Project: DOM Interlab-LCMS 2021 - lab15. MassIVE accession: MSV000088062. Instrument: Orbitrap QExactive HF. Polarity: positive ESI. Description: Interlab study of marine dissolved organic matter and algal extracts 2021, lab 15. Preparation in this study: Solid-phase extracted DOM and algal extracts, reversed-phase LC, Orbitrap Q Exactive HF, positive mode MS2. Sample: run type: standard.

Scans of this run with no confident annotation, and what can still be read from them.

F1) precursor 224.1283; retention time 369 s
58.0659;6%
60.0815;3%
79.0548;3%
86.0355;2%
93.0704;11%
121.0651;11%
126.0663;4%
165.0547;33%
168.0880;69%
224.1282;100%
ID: The ion is C12H18NO3+. This scan alone may not settle the call.

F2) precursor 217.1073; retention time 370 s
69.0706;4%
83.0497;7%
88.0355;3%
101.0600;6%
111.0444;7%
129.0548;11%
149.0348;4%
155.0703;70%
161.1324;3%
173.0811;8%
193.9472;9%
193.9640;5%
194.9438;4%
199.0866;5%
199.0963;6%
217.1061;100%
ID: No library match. Ranked ion formulas (unconfirmed): C10H17O5+ (58% of fragment height). Top candidate: [M+H]+ of C10H16O5. Under C10H17O5+: fragments: 199.0963 C10H15O4+, 173.0811 C8H13O4+, 155.0703 C8H11O3+, 129.0548 C6H9O3+, 111.0444 C6H7O2+, 101.0600 C5H9O2+, 83.0497 C5H7O+, 69.0706 C5H9+.

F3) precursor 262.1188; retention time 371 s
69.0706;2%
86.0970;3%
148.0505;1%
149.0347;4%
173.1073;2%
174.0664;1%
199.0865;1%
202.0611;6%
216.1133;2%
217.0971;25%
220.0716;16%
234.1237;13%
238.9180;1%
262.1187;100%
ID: Likely Imazapyr, CC(C)C1(C)NC(c2ncccc2C(=O)O)=NC1=O (C13H15N3O3, [M+H]+).
Chance of each structure for C13H15N3O3 [M+H]+: Imazapyr, CC(C)C1(C)NC(c2ncccc2C(=O)O)=NC1=O 86%; not listed 14%
Assigned peaks: 69.0706: C5H9+; 86.0970: C5H12N+; 149.0347: C7H5N2O2+; 173.1073: C11H13N2+ (C2H3NO3 lost); 199.0865: C12H11N2O+ (CH5NO2 lost); 202.0611: C10H8N3O2+ (C3H8O lost); 216.1133: C12H14N3O+ (CH2O2 lost); 217.0971: C12H13N2O2+ (CH3NO lost); 220.0716: C10H10N3O3+ (C3H6 lost); 234.1237: C12H16N3O2+ (CO lost); 262.1187: C13H16N3O3+ precursor
